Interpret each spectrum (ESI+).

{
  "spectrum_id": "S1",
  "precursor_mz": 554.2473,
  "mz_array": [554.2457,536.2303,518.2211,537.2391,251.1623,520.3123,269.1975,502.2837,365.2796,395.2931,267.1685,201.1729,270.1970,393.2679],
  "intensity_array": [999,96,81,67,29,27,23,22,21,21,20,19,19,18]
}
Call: Best ion formula, uncertain: C29H36N3O8+. A better scan would help confirm this. Retention 4.3 min.

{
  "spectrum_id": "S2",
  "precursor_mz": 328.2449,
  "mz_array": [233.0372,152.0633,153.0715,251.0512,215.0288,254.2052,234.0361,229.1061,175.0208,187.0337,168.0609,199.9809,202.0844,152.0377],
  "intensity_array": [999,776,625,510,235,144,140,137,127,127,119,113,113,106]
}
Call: Best ion formula, uncertain: C18H34NO4+. A better scan would help confirm this. Retention 4.5 min.

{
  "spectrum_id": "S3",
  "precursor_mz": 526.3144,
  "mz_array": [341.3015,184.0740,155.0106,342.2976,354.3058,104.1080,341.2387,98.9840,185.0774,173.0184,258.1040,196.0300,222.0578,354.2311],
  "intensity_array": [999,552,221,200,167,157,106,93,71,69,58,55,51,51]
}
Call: The ion is C24H49NO9P+. Confidence 1.00. Retention 6.5 min.
Peak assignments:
  98.9840 = H4O4P+
  104.1080 = C5H14NO+
  155.0106 = C3H8O5P+
  184.0740 = C5H15NO4P+
  342.2976 = C20H40NO3+

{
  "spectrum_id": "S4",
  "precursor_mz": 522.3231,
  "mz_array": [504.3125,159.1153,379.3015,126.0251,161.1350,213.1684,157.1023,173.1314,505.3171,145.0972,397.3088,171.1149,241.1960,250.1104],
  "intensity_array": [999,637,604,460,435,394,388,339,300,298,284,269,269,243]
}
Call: Best ion formula, uncertain: C29H48NO5S+. Confidence 0.69. Retention 4.4 min.
Peak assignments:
  157.1023 = C12H13+
  161.1350 = C9H21S+
  173.1314 = C13H17+
  213.1684 = C13H25S+
  241.1960 = C18H25+
  250.1104 = C10H20NO4S+
  397.3088 = C27H41O2+
  504.3125 = C29H46NO4S+

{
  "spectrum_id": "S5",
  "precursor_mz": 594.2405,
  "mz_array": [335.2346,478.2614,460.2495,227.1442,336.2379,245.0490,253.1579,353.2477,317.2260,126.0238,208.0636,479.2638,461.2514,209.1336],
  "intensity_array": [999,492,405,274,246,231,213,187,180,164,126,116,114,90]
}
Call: Ion C26H44NO10S2+, likely [M+H]+ of C26H43NO10S2; structure open. Confidence 0.82. Retention 3.8 min.
Peak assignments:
  208.0636 = C7H14NO4S+
  209.1336 = C16H17+
  227.1442 = C16H19O+
  253.1579 = C18H21O+
  317.2260 = C24H29+
  335.2346 = C24H31O+
  353.2477 = C24H33O2+

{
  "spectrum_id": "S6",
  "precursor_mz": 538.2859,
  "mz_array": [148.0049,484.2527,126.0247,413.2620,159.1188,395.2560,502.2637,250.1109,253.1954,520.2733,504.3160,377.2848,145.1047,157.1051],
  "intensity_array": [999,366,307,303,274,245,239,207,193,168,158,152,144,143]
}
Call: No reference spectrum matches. No formula scored well. Losses from the precursor: 2 H2O to 502.2637, 3 H2O to 484.2527. Retention 4.5 min.

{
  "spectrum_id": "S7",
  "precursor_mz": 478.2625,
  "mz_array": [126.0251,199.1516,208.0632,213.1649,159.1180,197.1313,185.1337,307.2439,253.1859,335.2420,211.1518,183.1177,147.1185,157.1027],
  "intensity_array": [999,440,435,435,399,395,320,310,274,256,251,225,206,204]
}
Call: Best ion formula, uncertain: C26H40NO5S+. Confidence 0.58. Retention 3.9 min.
Peak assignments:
  157.1027 = C12H13+
  159.1180 = C12H15+
  183.1177 = C14H15+
  185.1337 = C14H17+
  197.1313 = C15H17+
  199.1516 = C12H23S+
  208.0632 = C7H14NO4S+
  211.1518 = C13H23S+
  213.1649 = C16H21+
  335.2420 = C21H35OS+

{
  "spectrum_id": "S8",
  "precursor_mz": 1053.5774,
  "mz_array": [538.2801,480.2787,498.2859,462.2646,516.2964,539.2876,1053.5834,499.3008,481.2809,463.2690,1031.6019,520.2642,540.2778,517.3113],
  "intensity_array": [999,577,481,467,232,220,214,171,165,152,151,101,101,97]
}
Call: The ion is C52H90N2NaO14S2+. Confidence 1.00. Retention 4.3 min.

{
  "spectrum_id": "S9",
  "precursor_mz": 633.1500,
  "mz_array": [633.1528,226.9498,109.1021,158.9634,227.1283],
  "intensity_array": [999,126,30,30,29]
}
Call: Likely siloxane background ion. A better scan would help confirm this. Confidence 0.93. Retention 8.1 min.

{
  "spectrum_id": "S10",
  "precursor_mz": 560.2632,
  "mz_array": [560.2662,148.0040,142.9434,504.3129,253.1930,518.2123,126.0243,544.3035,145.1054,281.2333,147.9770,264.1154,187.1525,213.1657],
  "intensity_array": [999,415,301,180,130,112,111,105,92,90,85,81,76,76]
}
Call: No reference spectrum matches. No formula scored well. Retention 5.2 min.

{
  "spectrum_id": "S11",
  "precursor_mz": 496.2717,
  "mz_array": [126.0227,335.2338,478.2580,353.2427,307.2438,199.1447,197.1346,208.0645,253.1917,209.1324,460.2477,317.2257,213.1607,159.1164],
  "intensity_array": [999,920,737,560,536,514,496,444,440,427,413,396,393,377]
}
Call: [M+H-H2O]+ of C26H43NO7S; probably CC(CCC(=O)NCCS(=O)(=O)O)C1CCC2C3C(O)CC4CC(=O)CCC4(C)C3CC(O)C12C or a near isomer. Class: Steroids and steroid derivatives. Confidence 0.81. Retention 4.0 min.
Candidates, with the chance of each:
  CC(CCC(=O)NCCS(=O)(=O)O)C1CCC2C3C(O)CC4CC(=O)CCC4(C)C3CC(O)C12C as [M+H-H2O]+: 0.19
  CC(CCC(=O)NCCS(=O)(=O)O)C1CCC2C3CCC4CC(=O)CCC4(C)C3=CC(O)C12C as [M+H]+ (in silico): 0.11
  something else: 0.70
Peak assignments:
  126.0227 = C2H8NO3S+
  159.1164 = C12H15+
  197.1346 = C12H21S+
  208.0645 = C7H14NO4S+
  209.1324 = C16H17+
  317.2257 = C24H29+

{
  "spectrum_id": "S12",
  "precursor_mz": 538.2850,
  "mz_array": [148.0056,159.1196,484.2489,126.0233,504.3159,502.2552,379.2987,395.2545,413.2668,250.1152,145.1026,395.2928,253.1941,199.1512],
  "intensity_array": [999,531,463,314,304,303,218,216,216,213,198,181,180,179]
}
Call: [M+Na]+ of C26H45NO7S; probably Taurocholic acid, CC(CCC(=O)NCCS(=O)(=O)O)C1CCC2C3C(O)CC4CC(O)CCC4(C)C3CC(O)C12C or a near isomer. A better scan would help confirm this. Confidence 0.86. Retention 4.5 min.
Candidates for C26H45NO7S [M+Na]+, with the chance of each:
  Taurocholic acid, CC(CCC(=O)NCCS(=O)(=O)O)C1CCC2C3C(O)CC4CC(O)CCC4(C)C3CC(O)C12C: 0.27
  CC(CCC(=O)NCCS(=O)(=O)O)C1CCC2C3(O)CCC4CC(O)CCC4(C)C3CC(O)C12C: 0.06
  CC(CCC(=O)NCCS(=O)(=O)O)C1CCC2C3CC(O)C4CC(O)CCC4(C)C3CC(O)C12C: 0.05
  CC(CCC(=O)NCCS(=O)(=O)O)C1CCC2C3C(O)CC4CC(O)CCC4(C)C3(O)CCC12C: 0.04
  something else: 0.58
Peak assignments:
  126.0233 = C2H8NO3S+
  145.1026 = C11H13+
  148.0056 = C4H6NO3S+
  159.1196 = C9H19S+
  199.1512 = C12H23S+

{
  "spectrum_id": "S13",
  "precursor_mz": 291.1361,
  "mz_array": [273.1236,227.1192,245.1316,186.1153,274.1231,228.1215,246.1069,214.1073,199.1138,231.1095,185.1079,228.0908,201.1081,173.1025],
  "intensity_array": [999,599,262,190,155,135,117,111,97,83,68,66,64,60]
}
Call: Ion C15H19N2O4+, likely [M+H]+ of C15H18N2O4; structure open. Confidence 0.89. Retention 1.6 min.
Peak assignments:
  185.1079 = C12H13N2+
  199.1138 = C14H15O+
  214.1073 = C10H16NO4+
  227.1192 = C14H15N2O+
  273.1236 = C15H17N2O3+

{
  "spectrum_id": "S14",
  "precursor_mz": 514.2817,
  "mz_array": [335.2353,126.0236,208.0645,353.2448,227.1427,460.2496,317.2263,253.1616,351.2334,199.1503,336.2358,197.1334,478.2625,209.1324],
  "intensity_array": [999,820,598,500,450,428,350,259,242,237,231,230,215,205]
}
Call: Ion C26H44NO7S+, likely [M+H]+ of C26H43NO7S; structure open. Confidence 0.77. Retention 3.7 min.
Candidates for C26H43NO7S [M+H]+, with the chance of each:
  7-oxo-taurodeoxycholate, CC(CCC(=O)NCCS(=O)(=O)O)C1CCC2C3C(=O)CC4CC(O)CCC4(C)C3CC(O)C12C: 0.11
  CC(CCC(=O)NCCS(=O)(=O)O)C1CCC2C3C(=O)C(O)C4CC(O)CCC4(C)C3CCC12C (in silico): 0.06
  something else: 0.83
Peak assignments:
  197.1334 = C15H17+
  199.1503 = C12H23S+
  208.0645 = C7H14NO4S+
  209.1324 = C16H17+
  227.1427 = C16H19O+
  253.1616 = C15H25OS+
  317.2263 = C24H29+
  335.2353 = C24H31O+
  353.2448 = C24H33O2+
  478.2625 = C26H40NO5S+

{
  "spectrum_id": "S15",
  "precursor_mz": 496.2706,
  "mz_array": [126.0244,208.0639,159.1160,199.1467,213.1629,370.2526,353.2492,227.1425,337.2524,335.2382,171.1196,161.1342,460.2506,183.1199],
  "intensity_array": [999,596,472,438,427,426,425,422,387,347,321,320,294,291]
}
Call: The ion is C26H42NO6S+. Confidence 0.93. Retention 3.7 min.
Peak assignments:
  159.1160 = C12H15+
  171.1196 = C10H19S+
  183.1199 = C11H19S+
  199.1467 = C15H19+
  208.0639 = C7H14NO4S+
  213.1629 = C16H21+
  227.1425 = C16H19O+
  337.2524 = C24H33O+
  460.2506 = C26H38NO4S+

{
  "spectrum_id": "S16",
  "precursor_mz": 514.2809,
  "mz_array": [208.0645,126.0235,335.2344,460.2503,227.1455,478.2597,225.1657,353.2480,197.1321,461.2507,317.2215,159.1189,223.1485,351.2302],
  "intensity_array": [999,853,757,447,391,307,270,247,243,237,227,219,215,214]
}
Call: Tentatively 7-oxo-taurodeoxycholate, CC(CCC(=O)NCCS(=O)(=O)O)C1CCC2C3C(=O)CC4CC(O)CCC4(C)C3CC(O)C12C (C26H43NO7S, [M+H]+). Class: Steroids and steroid derivatives. Confidence 0.51. Retention 3.6 min.
Candidates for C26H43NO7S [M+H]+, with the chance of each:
  7-oxo-taurodeoxycholate, CC(CCC(=O)NCCS(=O)(=O)O)C1CCC2C3C(=O)CC4CC(O)CCC4(C)C3CC(O)C12C: 0.51
  something else: 0.49
Peak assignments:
  126.0235 = C2H8NO3S+
  197.1321 = C15H17+
  208.0645 = C7H14NO4S+
  223.1485 = C17H19+
  227.1455 = C13H23OS+
  335.2344 = C24H31O+
  351.2302 = C24H31O2+
  353.2480 = C24H33O2+
  460.2503 = C26H38NO4S+
  478.2597 = C26H40NO5S+

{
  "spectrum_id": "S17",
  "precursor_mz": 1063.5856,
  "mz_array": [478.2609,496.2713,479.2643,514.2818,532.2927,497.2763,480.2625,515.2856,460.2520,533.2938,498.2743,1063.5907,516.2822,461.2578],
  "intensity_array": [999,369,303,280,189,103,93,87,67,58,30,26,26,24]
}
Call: Ion C52H91N2O16S2+, likely [2M+H]+ of C26H45NO8S; structure open. This ion alone may not settle the call. Confidence 0.83. Retention 3.9 min.

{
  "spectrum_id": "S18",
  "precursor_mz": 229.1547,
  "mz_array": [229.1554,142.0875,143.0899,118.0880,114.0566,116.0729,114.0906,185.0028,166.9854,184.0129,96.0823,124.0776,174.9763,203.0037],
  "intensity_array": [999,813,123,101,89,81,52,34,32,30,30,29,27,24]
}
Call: Tentatively Tmap, CC(C(=O)N1CCCC1C(=O)[O-])[N+](C)(C)C (C11H20N2O3, [M+H]+). A better scan would help confirm this. Confidence 0.67. Retention 0.3 min.
Candidates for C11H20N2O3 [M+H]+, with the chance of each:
  Tmap, CC(C(=O)N1CCCC1C(=O)[O-])[N+](C)(C)C: 0.67
  something else: 0.33
Peak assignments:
  114.0906 = C6H12NO+
  142.0875 = C7H12NO2+
  229.1554 = C11H21N2O3+ precursor

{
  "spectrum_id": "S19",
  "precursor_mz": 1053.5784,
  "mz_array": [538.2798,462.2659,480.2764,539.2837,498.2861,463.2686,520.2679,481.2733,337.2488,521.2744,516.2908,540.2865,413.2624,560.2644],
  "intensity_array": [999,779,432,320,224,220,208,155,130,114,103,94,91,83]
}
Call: The ion is C52H90N2NaO14S2+. Retention 4.3 min.

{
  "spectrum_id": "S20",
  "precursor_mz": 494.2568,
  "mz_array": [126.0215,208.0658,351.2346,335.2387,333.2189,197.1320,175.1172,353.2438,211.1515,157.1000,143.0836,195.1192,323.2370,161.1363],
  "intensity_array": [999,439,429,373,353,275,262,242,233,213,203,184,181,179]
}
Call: Best ion formula, uncertain: C26H40NO6S+. Class: Steroids and steroid derivatives. Confidence 0.83. Retention 3.6 min.
Peak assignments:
  126.0215 = C2H8NO3S+
  157.1000 = C12H13+
  161.1363 = C9H21S+
  195.1192 = C12H19S+
  197.1320 = C15H17+
  208.0658 = C7H14NO4S+
  211.1515 = C13H23S+
  323.2370 = C23H31O+
  333.2189 = C24H29O+

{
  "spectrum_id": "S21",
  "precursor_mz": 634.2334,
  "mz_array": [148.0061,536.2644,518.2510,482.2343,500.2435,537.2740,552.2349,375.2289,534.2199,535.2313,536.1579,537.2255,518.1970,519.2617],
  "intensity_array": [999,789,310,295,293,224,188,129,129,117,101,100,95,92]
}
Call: Best ion formula, uncertain: C26H45NNaO11S2+. Confidence 0.80. Retention 3.2 min.
Peak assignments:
  148.0061 = C4H6NO3S+
  536.2644 = C26H43NNaO7S+
  537.2740 = C25H45O10S+
  552.2349 = C24H42NO9S2+

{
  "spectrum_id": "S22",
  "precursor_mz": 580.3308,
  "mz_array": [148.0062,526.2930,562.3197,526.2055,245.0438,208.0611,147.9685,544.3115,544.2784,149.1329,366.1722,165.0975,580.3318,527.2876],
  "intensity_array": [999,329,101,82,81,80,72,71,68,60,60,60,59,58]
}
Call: Best ion formula, uncertain: C29H51NNaO7S+. A better scan would help confirm this. Confidence 0.82. Retention 4.5 min.
Peak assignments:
  147.9685 = CH3NNaO4S+
  148.0062 = C4H6NO3S+
  149.1329 = C11H17+
  208.0611 = C10H10NO4+
  562.3197 = C29H49NNaO6S+
  580.3318 = C29H51NNaO7S+ precursor

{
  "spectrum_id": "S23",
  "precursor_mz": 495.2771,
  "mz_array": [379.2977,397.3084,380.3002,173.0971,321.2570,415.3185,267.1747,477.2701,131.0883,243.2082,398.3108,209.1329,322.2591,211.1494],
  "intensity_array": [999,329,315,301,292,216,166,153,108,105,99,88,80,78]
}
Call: The ion is C27H43O6S+. Confidence 0.96. Retention 5.4 min.
Peak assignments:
  131.0883 = C7H15S+
  173.0971 = C12H13O+
  209.1329 = C16H17+
  211.1494 = C16H19+
  267.1747 = C19H23O+
  321.2570 = C24H33+
  397.3084 = C27H41O2+
  415.3185 = C27H43O3+
  477.2701 = C27H41O5S+

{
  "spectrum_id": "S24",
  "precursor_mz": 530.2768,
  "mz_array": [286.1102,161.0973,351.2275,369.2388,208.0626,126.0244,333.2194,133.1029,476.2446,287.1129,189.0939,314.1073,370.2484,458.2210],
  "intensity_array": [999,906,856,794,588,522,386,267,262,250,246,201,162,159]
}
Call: Ion C26H44NO8S+, likely [M+H]+ of C26H43NO8S; structure open. Class: Steroids and steroid derivatives. Confidence 0.88. Retention 3.1 min.
Peak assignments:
  161.0973 = C11H13O+
  189.0939 = C9H17O2S+
  314.1073 = C14H20NO5S+
  333.2194 = C24H29O+
  458.2210 = C22H36NO7S+

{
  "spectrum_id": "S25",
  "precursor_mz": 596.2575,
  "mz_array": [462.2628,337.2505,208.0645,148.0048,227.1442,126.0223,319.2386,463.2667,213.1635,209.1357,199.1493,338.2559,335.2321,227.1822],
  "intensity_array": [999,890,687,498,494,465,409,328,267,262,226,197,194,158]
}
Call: Tentatively 3-Sulfocholyltaurine, CC(CCC(=O)NCCS(=O)(=O)O)C1CCC2C3C(O)CC4CC(OS(=O)(=O)O)CCC4(C)C3CC(O)C12C or a related isomer (C26H45NO10S2, [M+H]+). Confidence 0.52. Retention 3.4 min.
Candidates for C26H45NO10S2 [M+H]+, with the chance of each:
  3-Sulfocholyltaurine, CC(CCC(=O)NCCS(=O)(=O)O)C1CCC2C3C(O)CC4CC(OS(=O)(=O)O)CCC4(C)C3CC(O)C12C: 0.40
  CC(CCC(=O)NCCS(=O)(=O)O)C1CCC2C3C(OS(=O)(=O)O)CC4CC(O)CCC4(C)C3CC(O)C12C: 0.13
  CC(CCC(=O)NCCS(=O)(=O)O)C1CCC2C3C(OS(=O)(=O)O)C(O)C4CC(O)CCC4(C)C3CCC12C: 0.06
  something else: 0.41
Peak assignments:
  126.0223 = C2H8NO3S+
  199.1493 = C15H19+
  208.0645 = C7H14NO4S+
  209.1357 = C13H21S+
  213.1635 = C16H21+
  227.1442 = C16H19O+
  227.1822 = C14H27S+
  337.2505 = C24H33O+

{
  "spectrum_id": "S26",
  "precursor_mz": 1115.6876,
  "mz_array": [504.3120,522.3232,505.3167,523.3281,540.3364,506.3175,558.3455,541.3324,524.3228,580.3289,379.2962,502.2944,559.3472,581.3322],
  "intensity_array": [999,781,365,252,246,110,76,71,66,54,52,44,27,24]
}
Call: The ion is C58H103N2O14S2+. Retention 4.9 min.

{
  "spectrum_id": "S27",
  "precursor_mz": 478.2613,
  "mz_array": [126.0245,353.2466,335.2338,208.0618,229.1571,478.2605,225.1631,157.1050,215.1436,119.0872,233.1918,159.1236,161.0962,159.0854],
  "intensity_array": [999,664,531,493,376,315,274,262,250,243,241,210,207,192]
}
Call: The ion is C26H40NO5S+. Possibly formed in the source. Confidence 0.94. Retention 3.2 min.
Peak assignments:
  157.1050 = C9H17S+
  159.0854 = C8H15OS+
  161.0962 = C11H13O+
  208.0618 = C10H10NO4+
  215.1436 = C15H19O+
  225.1631 = C17H21+
  229.1571 = C16H21O+
  353.2466 = C24H33O2+
  478.2605 = C26H40NO5S+ precursor

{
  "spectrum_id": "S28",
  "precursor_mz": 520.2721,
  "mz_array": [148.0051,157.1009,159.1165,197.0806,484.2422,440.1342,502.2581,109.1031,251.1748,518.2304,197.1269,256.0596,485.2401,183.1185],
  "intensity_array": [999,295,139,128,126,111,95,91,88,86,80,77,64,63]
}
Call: Best ion formula, uncertain: C26H43NNaO6S+. Confidence 0.55. Retention 2.9 min.
Peak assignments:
  157.1009 = C12H13+
  159.1165 = C12H15+
  197.0806 = C10H13O4+
  502.2581 = C26H41NNaO5S+

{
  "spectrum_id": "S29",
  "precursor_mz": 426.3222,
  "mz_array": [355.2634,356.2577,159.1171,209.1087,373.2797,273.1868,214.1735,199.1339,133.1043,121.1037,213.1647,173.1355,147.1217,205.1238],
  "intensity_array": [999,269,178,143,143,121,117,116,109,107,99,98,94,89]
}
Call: Best ion formula, uncertain: C24H44NO5+. Confidence 0.89. Retention 5.0 min.
Peak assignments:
  159.1171 = C12H15+
  199.1339 = C11H19O3+
  205.1238 = C13H17O2+
  213.1647 = C16H21+
  355.2634 = C24H35O2+
  356.2577 = C23H34NO2+

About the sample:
Source given for the study: animalia
Acquired on: maXis
Preparation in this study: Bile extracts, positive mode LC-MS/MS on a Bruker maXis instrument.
Method: positive mode LC-MS/MS, maXis
Material: bile
Project: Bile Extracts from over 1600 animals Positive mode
Keywords: Bile Acids, Animals, Bile Salts
